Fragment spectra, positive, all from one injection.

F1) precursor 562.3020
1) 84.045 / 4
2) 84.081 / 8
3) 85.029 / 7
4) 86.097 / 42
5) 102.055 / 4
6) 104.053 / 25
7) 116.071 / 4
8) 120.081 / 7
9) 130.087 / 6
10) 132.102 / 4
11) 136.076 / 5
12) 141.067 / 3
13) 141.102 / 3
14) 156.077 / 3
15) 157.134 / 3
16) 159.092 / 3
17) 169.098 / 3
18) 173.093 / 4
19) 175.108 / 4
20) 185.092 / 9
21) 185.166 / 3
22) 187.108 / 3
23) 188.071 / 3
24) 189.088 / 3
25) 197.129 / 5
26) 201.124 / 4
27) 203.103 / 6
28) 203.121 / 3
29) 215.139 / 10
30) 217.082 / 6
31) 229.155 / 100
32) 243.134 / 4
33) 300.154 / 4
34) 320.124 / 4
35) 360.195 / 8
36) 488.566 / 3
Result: By mass alone: 136.076 C8H10NO+, 130.087 C6H12NO2+, 120.081 C8H10N+, 86.097 C5H12N+, 85.029 C4H5O2+, 84.081 C5H10N+. Often a marker: 86.097 (leucine or isoleucine immonium); isomers are possible. It comes off at 2.2 min.

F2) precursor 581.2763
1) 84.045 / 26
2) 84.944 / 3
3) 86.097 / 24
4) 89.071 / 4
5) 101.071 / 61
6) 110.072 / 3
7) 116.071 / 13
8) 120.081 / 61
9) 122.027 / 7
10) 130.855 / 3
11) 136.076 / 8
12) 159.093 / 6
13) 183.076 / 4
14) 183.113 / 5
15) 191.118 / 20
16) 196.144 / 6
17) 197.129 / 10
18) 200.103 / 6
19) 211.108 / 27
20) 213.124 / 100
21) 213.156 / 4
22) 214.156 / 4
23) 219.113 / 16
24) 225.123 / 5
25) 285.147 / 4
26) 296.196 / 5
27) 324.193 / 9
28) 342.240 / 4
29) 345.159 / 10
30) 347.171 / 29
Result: Ranked ion formulas (unconfirmed): C26H41N6O7S+, score 0.19. By mass alone: 159.093 C10H11N2+, 136.076 C8H10NO+, 120.081 C8H10N+, 116.071 C5H10NO2+, 101.071 C4H9N2O+, 86.097 C5H12N+, 84.045 C4H6NO+. Often a marker: 120.081 (phenylalanine immonium), 86.097 (leucine or isoleucine immonium), 84.045 (glutamate or glutamine fragment); isomers are possible. It comes off at 2.2 min.

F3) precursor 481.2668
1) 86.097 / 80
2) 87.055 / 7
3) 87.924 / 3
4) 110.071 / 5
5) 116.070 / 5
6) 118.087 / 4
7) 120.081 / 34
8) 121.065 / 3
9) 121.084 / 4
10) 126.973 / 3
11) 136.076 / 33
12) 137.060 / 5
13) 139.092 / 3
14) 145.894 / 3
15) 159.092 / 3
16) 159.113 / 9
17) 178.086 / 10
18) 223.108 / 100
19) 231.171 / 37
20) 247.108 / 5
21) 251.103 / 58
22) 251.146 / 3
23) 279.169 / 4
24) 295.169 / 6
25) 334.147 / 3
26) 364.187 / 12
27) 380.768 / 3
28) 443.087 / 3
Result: Ranked ion formulas (unconfirmed): C23H37N4O7+, score 0.28. By mass alone: 159.113 C7H15N2O2+, 136.076 C8H10NO+, 120.081 C8H10N+, 87.055 C3H7N2O+, 86.097 C5H12N+. Often a marker: 136.076 (tyrosine immonium), 120.081 (phenylalanine immonium), 86.097 (leucine or isoleucine immonium); isomers are possible. It comes off at 2.2 min.

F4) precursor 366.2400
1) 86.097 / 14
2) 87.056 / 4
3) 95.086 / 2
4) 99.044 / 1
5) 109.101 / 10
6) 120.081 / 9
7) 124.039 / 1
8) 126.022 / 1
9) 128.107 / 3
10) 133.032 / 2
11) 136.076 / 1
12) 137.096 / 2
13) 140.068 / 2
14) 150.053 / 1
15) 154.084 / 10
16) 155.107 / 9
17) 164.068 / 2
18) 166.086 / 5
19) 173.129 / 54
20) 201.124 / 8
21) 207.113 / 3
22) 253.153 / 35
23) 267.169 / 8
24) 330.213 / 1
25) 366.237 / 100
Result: By mass alone: 173.129 C8H17N2O2+, 155.107 C9H15O2+, 128.107 C7H14NO+, 120.081 C8H10N+, 109.101 C8H13+, 87.056 C3H7N2O+, 86.097 C5H12N+. Often a marker: 120.081 (phenylalanine immonium), 86.097 (leucine or isoleucine immonium); isomers are possible. It comes off at 2.2 min.

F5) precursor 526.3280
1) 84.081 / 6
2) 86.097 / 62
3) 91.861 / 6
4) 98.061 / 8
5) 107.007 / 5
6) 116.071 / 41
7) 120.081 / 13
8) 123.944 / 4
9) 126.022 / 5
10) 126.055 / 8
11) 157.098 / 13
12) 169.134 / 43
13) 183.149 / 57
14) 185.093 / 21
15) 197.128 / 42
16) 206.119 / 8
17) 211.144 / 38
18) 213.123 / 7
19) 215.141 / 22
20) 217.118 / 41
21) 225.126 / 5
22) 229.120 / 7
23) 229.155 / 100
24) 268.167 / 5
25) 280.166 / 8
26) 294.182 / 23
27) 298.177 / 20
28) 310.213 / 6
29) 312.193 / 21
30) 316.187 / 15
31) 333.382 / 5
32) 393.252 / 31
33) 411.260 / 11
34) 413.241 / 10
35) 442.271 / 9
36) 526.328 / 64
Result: Ranked ion formulas (unconfirmed): C30H44N3O5+, score 0.21. By mass alone: 169.134 C9H17N2O+, 126.055 C6H8NO2+, 120.081 C8H10N+, 116.071 C5H10NO2+, 98.061 C5H8NO+, 86.097 C5H12N+, 84.081 C5H10N+. Often a marker: 86.097 (leucine or isoleucine immonium); isomers are possible. It comes off at 2.3 min.

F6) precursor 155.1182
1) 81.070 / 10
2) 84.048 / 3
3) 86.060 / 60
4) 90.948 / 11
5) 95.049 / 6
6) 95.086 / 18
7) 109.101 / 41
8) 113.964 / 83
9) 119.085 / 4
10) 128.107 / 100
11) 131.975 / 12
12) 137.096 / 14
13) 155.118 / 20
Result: Likely formula C8H14N2O ([M+H]+, ion C8H15N2O+). It comes off at 2.3 min.
Assigned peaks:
  81.070: C6H9+ (loss of C2H6N2O)
  86.060: C4H8NO+ (loss of C4H7N)
  95.049: C6H7O+ (loss of C2H8N2)
  95.086: C7H11+ (loss of CH4N2O)
  128.107: C7H14NO+ (loss of HCN)
  155.118: precursor
Ranked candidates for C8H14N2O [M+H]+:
  4-propan-2-ylmorpholine-3-carbonitrile, CC(C)N1CCOCC1C#N (0.14)
  2-methyl-2-morpholin-4-ylpropanenitrile, CC(C)(C#N)N1CCOCC1 (0.03)
  other (0.83)

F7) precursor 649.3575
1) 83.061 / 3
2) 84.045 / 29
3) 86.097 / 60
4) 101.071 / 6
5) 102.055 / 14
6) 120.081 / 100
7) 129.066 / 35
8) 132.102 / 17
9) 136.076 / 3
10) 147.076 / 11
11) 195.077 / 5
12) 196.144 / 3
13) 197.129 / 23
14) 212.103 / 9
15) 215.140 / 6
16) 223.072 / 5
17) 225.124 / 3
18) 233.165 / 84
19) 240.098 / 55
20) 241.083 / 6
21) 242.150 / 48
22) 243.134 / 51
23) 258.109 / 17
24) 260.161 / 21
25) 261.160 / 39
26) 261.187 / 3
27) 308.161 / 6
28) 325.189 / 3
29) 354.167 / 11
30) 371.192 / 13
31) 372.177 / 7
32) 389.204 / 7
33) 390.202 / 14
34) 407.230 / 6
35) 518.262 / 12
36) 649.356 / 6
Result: Best ion formula, uncertain: C31H49N6O9+. This spectrum alone may not be enough to confirm it. It comes off at 2.3 min.
Assigned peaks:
  84.045: C4H6NO+
  86.097: C5H12N+
  101.071: C4H9N2O+
  102.055: C4H8NO2+
  120.081: C8H10N+
  129.066: C5H9N2O2+
  132.102: C6H14NO2+
  147.076: C5H11N2O3+
  195.077: C9H11N2O3+
  197.129: C10H17N2O2+
  212.103: C9H14N3O3+
  215.140: C10H19N2O3+
  233.165: C14H21N2O+
  240.098: C10H14N3O4+
  242.150: C11H20N3O3+
  243.134: C11H19N2O4+
  258.109: C10H16N3O5+
  260.161: C11H22N3O4+
  261.160: C15H21N2O2+
  308.161: C15H22N3O4+
  354.167: C16H24N3O6+
  371.192: C16H27N4O6+
  372.177: C16H26N3O7+
  389.204: C16H29N4O7+
  390.202: C20H28N3O5+
  407.230: C20H31N4O5+
  518.262: C25H36N5O7+
  649.356: precursor

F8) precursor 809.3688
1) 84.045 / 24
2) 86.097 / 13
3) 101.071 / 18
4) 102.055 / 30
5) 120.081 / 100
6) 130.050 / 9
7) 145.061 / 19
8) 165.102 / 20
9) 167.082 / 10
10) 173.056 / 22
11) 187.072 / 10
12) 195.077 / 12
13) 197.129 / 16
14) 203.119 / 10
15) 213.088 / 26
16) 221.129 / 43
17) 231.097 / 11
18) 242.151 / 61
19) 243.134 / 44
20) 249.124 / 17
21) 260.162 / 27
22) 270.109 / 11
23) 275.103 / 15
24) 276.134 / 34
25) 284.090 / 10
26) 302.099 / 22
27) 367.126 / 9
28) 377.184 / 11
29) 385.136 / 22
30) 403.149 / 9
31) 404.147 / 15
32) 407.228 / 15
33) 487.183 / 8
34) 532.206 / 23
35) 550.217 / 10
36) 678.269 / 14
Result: By mass alone: 173.056 C6H9N2O4+, 167.082 C8H11N2O2+, 165.102 C9H13N2O+, 145.061 C5H9N2O3+, 130.050 C5H8NO3+, 120.081 C8H10N+, 102.055 C4H8NO2+, 101.071 C4H9N2O+, 86.097 C5H12N+, 84.045 C4H6NO+. Often a marker: 120.081 (phenylalanine immonium), 84.045 (glutamate or glutamine fragment); isomers are possible. It comes off at 2.3 min.

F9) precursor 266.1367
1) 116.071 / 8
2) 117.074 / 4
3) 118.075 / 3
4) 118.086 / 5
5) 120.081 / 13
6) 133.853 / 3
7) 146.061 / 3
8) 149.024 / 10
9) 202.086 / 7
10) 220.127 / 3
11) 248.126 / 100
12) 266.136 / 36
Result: Best ion formula, uncertain: C12H21NNaO4+. It comes off at 2.3 min.
Assigned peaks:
  116.071: C5H10NO2+
  118.086: C5H12NO2+
  120.081: C8H10N+
  248.126: C12H19NNaO3+ (loss of H2O)
  266.136: precursor

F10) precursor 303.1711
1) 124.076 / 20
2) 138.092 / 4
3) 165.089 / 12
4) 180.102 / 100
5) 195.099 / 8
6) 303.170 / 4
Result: Best ion formula, uncertain: C17H23N2O3+. It comes off at 2.3 min.
Assigned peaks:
  124.076: C7H10NO+
  180.102: C10H14NO2+
  303.170: precursor

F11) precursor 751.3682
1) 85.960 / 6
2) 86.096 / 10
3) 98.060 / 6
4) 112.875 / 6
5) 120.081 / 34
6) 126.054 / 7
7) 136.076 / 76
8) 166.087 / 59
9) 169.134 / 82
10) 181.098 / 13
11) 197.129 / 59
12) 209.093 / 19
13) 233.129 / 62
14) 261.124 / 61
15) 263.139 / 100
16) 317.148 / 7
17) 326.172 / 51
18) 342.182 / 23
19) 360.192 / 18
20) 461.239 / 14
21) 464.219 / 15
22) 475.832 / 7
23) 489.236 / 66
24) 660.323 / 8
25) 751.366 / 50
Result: Likely CC(C)C(NC(=O)C1CCCN1C(=O)C(N)Cc1ccc(O)cc1)C(=O)NC(CCC(=O)O)C(=O)N1CCCC1C(=O)NC(Cc1ccccc1)C(=O)O or a close isomer (C38H50N6O10, [M+H]+). Class: Carboxylic acids and derivatives. It comes off at 2.4 min.
Assigned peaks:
  86.096: C5H12N+
  98.060: C5H8NO+
  120.081: C8H10N+
  126.054: C6H8NO2+
  136.076: C8H10NO+
  166.087: C9H12NO2+
  169.134: C9H17N2O+
  181.098: C9H13N2O2+
  197.129: C10H17N2O2+
  209.093: C10H13N2O3+
  233.129: C13H17N2O2+
  261.124: C14H17N2O3+
  263.139: C14H19N2O3+
  326.172: C15H24N3O5+
  342.182: C19H24N3O3+
  360.192: C19H26N3O4+
  464.219: C26H30N3O5+
  489.236: C24H33N4O7+
  660.323: C32H46N5O10+ (loss of C6H5N)
  751.366: precursor
Ranked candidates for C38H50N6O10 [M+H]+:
  CC(C)C(NC(=O)C1CCCN1C(=O)C(N)Cc1ccc(O)cc1)C(=O)NC(CCC(=O)O)C(=O)N1CCCC1C(=O)NC(Cc1ccccc1)C(=O)O (0.79)
  other (0.21)

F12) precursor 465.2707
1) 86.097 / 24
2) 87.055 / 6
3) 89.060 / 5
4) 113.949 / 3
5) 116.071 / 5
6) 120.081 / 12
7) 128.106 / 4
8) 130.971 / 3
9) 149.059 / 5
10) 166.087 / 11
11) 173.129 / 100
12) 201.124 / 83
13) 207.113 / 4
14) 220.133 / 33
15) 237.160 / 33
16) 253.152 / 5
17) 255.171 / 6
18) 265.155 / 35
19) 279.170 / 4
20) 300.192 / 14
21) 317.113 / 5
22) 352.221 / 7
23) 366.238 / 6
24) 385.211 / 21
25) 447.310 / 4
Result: Likely formula C23H36N4O6 ([M+H]+, ion C23H37N4O6+). It comes off at 2.4 min.
Assigned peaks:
  86.097: C5H12N+
  87.055: C3H7N2O+
  116.071: C5H10NO2+
  120.081: C8H10N+
  149.059: C9H9O2+
  166.087: C9H12NO2+
  173.129: C8H17N2O2+
  201.124: C9H17N2O3+
  207.113: C11H15N2O2+
  220.133: C13H18NO2+
  237.160: C13H21N2O2+
  255.171: C13H23N2O3+
  265.155: C14H21N2O3+
  279.170: C15H23N2O3+
  300.192: C14H26N3O4+
Ranked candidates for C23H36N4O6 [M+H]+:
  CC(C)C(NC(=O)C(N)C(C)O)C(=O)NC(C(=O)NC(Cc1ccccc1)C(=O)O)C(C)C (in silico) (0.05)
  CCC(C)C(NC(=O)C(N)CO)C(=O)NC(C(=O)NC(Cc1ccccc1)C(=O)O)C(C)C (in silico) (0.05)
  CC(C)CC(NC(=O)C(N)CO)C(=O)NC(Cc1ccccc1)C(=O)NC(C(=O)O)C(C)C (0.04)
  other (0.86)

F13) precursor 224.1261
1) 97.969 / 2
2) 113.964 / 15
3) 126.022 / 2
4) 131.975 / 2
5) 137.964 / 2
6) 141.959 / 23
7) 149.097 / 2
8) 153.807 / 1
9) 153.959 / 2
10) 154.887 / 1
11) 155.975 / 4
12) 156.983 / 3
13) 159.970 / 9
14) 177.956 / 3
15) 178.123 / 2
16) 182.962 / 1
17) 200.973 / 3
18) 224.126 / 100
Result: Likely inorganic or metal-containing ion. It comes off at 2.5 min.

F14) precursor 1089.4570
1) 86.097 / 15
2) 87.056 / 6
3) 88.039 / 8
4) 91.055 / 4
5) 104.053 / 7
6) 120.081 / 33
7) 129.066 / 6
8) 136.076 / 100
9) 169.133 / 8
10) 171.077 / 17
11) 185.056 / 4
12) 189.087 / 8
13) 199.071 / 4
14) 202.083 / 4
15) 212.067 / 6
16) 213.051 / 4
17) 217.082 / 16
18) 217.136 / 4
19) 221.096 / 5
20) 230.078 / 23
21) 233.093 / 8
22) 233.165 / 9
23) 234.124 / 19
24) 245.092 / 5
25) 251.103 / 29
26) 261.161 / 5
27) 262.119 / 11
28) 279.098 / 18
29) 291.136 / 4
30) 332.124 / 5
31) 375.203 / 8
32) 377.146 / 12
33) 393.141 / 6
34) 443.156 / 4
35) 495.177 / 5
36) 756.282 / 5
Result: By mass alone: 171.077 C7H11N2O3+, 136.076 C8H10NO+, 129.066 C5H9N2O2+, 120.081 C8H10N+, 88.039 C3H6NO2+, 87.056 C3H7N2O+, 86.097 C5H12N+. Often a marker: 136.076 (tyrosine immonium), 120.081 (phenylalanine immonium), 86.097 (leucine or isoleucine immonium); isomers are possible. It comes off at 2.5 min.

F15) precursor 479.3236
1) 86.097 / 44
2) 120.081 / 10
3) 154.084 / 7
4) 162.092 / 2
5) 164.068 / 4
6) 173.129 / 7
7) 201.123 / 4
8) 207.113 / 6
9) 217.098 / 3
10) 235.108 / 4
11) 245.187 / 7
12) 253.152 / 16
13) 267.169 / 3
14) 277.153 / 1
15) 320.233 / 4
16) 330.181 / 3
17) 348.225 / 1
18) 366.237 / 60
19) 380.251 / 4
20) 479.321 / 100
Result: By mass alone: 173.129 C8H17N2O2+, 120.081 C8H10N+, 86.097 C5H12N+. Often a marker: 120.081 (phenylalanine immonium), 86.097 (leucine or isoleucine immonium); isomers are possible. It comes off at 2.5 min.

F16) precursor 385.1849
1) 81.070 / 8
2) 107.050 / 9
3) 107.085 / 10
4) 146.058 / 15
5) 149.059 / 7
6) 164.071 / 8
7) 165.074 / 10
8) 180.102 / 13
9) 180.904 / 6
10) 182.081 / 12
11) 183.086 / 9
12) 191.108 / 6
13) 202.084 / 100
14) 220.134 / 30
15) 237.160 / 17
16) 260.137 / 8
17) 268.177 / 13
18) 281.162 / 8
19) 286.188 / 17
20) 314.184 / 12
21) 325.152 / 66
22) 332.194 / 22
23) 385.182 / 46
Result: By mass alone: 107.085 C8H11+, 107.050 C7H7O+, 81.070 C6H9+. It comes off at 2.6 min.

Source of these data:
Sample origin: Mus musculus
MS platform: Q Exactive
Material: feces
Project: IHCair BSH mouse fecal QE
